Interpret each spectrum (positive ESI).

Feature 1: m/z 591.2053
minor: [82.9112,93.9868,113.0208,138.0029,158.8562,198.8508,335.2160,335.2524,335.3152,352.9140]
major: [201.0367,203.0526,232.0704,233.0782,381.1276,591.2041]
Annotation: Ion C27H36NaO13+, likely [M+Na]+ of C27H36O13; structure open. A better scan would help confirm this. Eluted at 4.5 min.
Candidates for C27H36O13 [M+Na]+, with the chance of each: Guaiacylglycerol beta-sinapyl ether 7-O-glucoside, COc1cc(C(OC2OC(CO)C(O)C(O)C2O)C(CO)Oc2c(OC)cc(C=CCO)cc2OC)ccc1O: 0.24 | Citrusin B, COc1cc(C(O)C(CO)Oc2c(OC)cc(C=CCO)cc2OC)ccc1OC1OC(CO)C(O)C(O)C1O: 0.17 | not listed: 0.59
Assigned peaks: 113.0208: C3H6NaO3+ | 201.0367: C6H10NaO6+ | 203.0526: C6H12NaO6+ | 232.0704: C11H13NaO4+• | 233.0782: C11H14NaO4+ | 591.2041: C27H36NaO13+ precursor

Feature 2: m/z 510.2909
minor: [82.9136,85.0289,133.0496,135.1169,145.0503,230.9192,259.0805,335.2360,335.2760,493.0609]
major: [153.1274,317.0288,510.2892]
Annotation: Ion C23H44NO11+, likely [M+NH4]+ of C23H40O11; structure open. A better scan would help confirm this. Eluted at 4.5 min.
Assigned peaks: 153.1274: C10H17O+ | 510.2892: C23H44NO11+ precursor

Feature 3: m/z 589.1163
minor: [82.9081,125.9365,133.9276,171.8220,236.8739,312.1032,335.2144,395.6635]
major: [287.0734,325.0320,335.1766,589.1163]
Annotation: Tentative composition C25H26NaO15+. Eluted at 4.5 min.
Candidates for C25H26O15 [M+Na]+, with the chance of each: Quercetin 3-apiosyl-(1->2)-arabinopyranoside, O=c1c(OC2OCC(O)C(O)C2OC2OCC(O)(CO)C2O)c(-c2ccc(O)c(O)c2)oc2cc(O)cc(O)c12: 0.14 | not listed: 0.86
Assigned peaks: 287.0734: C10H16NaO8+ | 325.0320: C15H10NaO7+ | 589.1163: C25H26NaO15+ precursor

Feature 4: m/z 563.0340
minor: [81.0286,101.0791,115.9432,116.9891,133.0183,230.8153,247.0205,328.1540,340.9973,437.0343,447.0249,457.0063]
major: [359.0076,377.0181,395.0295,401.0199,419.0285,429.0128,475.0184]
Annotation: Ranked ion formulas (unconfirmed): C20H21O15P2+ (score 0.11, explains 85%). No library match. Eluted at 4.6 min.

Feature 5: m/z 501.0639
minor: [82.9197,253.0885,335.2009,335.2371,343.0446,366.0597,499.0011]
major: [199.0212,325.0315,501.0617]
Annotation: [M+Na]+ of C21H18O13; probably Quercetin-3-O-glucuronide, O=C(O)C1OC(Oc2c(-c3ccc(O)c(O)c3)oc3cc(O)cc(O)c3c2=O)C(O)C(O)C1O or a near isomer. Eluted at 4.6 min.
Candidates for C21H18O13 [M+Na]+, with the chance of each: Quercetin-3-O-glucuronide, O=C(O)C1OC(Oc2c(-c3ccc(O)c(O)c3)oc3cc(O)cc(O)c3c2=O)C(O)C(O)C1O: 0.82 | not listed: 0.18
Assigned peaks: 199.0212: C6H8NaO6+ | 325.0315: C15H10NaO7+ (C6H8O6 lost) | 501.0617: C21H18NaO13+ precursor

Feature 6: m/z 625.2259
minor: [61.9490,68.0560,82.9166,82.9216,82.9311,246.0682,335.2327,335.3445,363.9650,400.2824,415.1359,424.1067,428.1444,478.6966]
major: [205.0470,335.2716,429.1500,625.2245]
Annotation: Tentative composition C31H38NaO12+. A better scan would help confirm this. Eluted at 4.8 min.
Assigned peaks: 205.0470: C9H10NaO4+ | 415.1359: C20H24NaO8+ | 625.2245: C31H38NaO12+ precursor

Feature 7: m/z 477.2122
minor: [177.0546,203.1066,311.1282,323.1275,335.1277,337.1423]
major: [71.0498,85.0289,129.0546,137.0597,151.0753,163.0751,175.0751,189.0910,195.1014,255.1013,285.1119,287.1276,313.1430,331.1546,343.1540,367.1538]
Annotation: Ion C25H33O9+, likely [M+H]+ of C25H32O9; structure open. Eluted at 4.8 min.
Assigned peaks: 71.0498: C4H7O+ | 85.0289: C4H5O2+ | 129.0546: C6H9O3+ | 137.0597: C8H9O2+ | 151.0753: C9H11O2+ | 163.0751: C10H11O2+ | 175.0751: C11H11O2+ | 177.0546: C10H9O3+ | 189.0910: C12H13O2+ | 195.1014: C11H15O3+ | 203.1066: C13H15O2+ | 255.1013: C16H15O3+ | 285.1119: C17H17O4+ (C8H16O5 lost) | 287.1276: C17H19O4+ (C8H14O5 lost) | 311.1282: C19H19O4+ (C6H14O5 lost) | 313.1430: C19H21O4+ (C6H12O5 lost) | 331.1546: C19H23O5+ (C6H10O4 lost) | 343.1540: C20H23O5+ (C5H10O4 lost) | 367.1538: C22H23O5+ (C3H10O4 lost)

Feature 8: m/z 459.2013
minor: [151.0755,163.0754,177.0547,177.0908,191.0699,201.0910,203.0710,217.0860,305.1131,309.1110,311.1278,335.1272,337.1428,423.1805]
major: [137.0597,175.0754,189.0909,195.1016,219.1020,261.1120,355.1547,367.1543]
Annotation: Tentative composition C25H31O8+. Eluted at 4.8 min.
Assigned peaks: 137.0597: C8H9O2+ | 151.0755: C9H11O2+ | 163.0754: C10H11O2+ | 175.0754: C11H11O2+ | 177.0547: C10H9O3+ | 177.0908: C11H13O2+ | 189.0909: C12H13O2+ | 191.0699: C11H11O3+ | 195.1016: C11H15O3+ | 201.0910: C13H13O2+ | 203.0710: C12H11O3+ | 217.0860: C13H13O3+ | 219.1020: C13H15O3+ | 261.1120: C15H17O4+ (C10H14O4 lost) | 309.1110: C19H17O4+ (C6H14O4 lost) | 311.1278: C19H19O4+ (C6H12O4 lost) | 337.1428: C21H21O4+ (C4H10O4 lost) | 355.1547: C21H23O5+ (C4H8O3 lost) | 367.1543: C22H23O5+ (C3H8O3 lost) | 423.1805: C25H27O6+ (2 H2O lost)

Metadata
Source: Argentina anserina
MS platform: Orbitrap Fusion
Sample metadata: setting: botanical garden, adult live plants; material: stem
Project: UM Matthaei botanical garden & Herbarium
Tags: Plant peptides
